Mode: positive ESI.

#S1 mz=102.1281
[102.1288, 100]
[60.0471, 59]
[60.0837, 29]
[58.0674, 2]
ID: Tentative composition C6H16N+. Eluted at 3.1 min.

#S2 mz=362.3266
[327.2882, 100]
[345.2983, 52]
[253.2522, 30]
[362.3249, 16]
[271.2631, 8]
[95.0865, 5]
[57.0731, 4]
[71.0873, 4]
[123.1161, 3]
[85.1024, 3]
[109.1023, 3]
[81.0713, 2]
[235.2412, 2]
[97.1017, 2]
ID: Likely the lipid MG 17:0 (C20H40O4, [M+NH4]+). Confidence 0.83. Eluted at 3.1 min.
Fragment ions: 95.0865: C7H11+; 253.2522: C17H33O+; 271.2631: C17H35O2+ (loss of C3H9NO2); 327.2882: C20H39O3+ (loss of H2O + NH3); 345.2983: C20H41O4+ (loss of NH3); 362.3249: precursor

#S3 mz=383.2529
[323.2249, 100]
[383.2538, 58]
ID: Tentative composition C20H40KO4+. Another ion of the same compound would help confirm this. Much of the strong signal is not assigned to this ion. Eluted at 3.1 min.

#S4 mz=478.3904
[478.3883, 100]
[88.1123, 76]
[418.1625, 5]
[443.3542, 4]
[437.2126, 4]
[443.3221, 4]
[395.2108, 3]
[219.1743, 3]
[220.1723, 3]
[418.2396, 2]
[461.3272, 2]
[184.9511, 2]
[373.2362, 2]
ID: Tentative composition C29H52NO4+. Likely class: Steroids and steroid derivatives. A better scan would help confirm this. Confidence 0.87. Eluted at 3.1 min.
Fragment ions: 88.1123: C5H14N+; 443.3542: C29H47O3+ (loss of H2O + NH3); 478.3883: precursor

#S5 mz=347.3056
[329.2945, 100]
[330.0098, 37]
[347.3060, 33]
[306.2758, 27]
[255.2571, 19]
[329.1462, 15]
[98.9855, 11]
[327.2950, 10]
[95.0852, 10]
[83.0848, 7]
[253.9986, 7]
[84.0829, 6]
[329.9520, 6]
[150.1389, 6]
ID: Composition C20H41O4+; not identified further. The selected precursor is its M+2 isotope peak. Eluted at 3.1 min.

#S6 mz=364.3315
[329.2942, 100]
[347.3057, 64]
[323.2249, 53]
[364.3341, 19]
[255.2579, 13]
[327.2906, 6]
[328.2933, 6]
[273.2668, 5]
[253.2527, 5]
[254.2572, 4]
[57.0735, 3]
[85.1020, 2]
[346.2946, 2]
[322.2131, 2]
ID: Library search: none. No confident formula. Losses from the precursor: NH3 to 347.3057, H2O + NH3 to 329.2942. Eluted at 3.1 min.

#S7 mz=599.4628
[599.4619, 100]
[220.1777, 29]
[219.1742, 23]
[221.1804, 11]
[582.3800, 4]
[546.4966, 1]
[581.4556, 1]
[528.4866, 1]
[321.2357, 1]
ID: Tentative composition C36H64NaO5+. Another ion of the same compound would help confirm this. Eluted at 3.2 min.

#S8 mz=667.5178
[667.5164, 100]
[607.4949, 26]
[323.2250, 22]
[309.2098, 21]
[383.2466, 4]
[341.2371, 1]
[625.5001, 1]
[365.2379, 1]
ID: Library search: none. Ranked ion formulas (unconfirmed): C45H67N2O2+ (score 0.11, explains 92%). Losses from the precursor: C2H4O2 to 607.4949. Eluted at 3.2 min.

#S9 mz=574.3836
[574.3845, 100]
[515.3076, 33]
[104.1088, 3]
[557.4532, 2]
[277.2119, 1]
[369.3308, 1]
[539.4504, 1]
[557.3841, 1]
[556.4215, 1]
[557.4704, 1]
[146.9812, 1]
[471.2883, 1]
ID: Likely formula C28H58NO7P ([M+Na]+, ion C28H58NNaO7P+). Likely class: Glycerophospholipids. Confidence 0.84. Eluted at 3.2 min.
Fragment ions: 515.3076: C25H49NaO7P+ (loss of C3H9N); 574.3845: precursor

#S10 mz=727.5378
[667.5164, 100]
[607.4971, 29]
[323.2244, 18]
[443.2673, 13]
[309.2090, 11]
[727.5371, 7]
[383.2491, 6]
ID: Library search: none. Ranked ion formulas (unconfirmed): C40H76N2O7P+ (score 0.25, explains 100%). Losses from the precursor: C2H4O2 to 667.5164. Eluted at 3.2 min.

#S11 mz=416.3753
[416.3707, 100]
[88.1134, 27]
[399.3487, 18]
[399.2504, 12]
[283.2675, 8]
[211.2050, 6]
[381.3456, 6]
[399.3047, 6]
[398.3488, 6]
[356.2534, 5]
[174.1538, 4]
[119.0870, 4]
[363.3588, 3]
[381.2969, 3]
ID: Tentative composition C24H50NO4+. A better scan would help confirm this. Eluted at 3.4 min.

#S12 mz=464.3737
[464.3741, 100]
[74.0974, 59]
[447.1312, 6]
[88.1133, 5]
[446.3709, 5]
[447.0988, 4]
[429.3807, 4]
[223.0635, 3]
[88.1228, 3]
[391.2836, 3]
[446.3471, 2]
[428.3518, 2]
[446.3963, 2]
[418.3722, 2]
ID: Tentative composition C28H50NO4+. A better scan would help confirm this. Confidence 0.72. Eluted at 3.4 min.
Fragment ions: 74.0974: C4H12N+; 391.2836: C24H39O4+ (loss of C4H11N); 428.3518: C28H46NO2+ (loss of 2 H2O); 464.3741: precursor

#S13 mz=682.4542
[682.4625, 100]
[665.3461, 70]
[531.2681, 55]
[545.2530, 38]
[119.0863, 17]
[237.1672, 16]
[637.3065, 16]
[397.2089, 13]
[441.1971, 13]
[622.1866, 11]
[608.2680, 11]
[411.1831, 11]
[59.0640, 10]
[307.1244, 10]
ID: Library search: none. No confident formula. By mass alone: 119.0863 C9H11+. Eluted at 3.4 min.

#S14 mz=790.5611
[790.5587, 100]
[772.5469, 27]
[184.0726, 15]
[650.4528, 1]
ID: Tentative composition C42H81NO10P+. Likely class: Glycerophospholipids. Confidence 0.64. Eluted at 3.4 min.
Fragment ions: 184.0726: C5H15NO4P+; 772.5469: C42H79NO9P+ (loss of H2O); 790.5587: precursor

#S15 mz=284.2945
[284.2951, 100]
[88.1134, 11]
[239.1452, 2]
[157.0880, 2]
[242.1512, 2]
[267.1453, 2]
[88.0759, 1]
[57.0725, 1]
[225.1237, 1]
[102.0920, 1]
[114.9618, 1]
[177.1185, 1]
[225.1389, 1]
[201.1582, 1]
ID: Likely formula C18H37NO ([M+H]+, ion C18H38NO+). Eluted at 3.4 min.

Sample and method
Organism: Homo sapiens
Material: plasma
Method: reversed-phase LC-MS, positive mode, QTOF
Treatment: rest
Clinical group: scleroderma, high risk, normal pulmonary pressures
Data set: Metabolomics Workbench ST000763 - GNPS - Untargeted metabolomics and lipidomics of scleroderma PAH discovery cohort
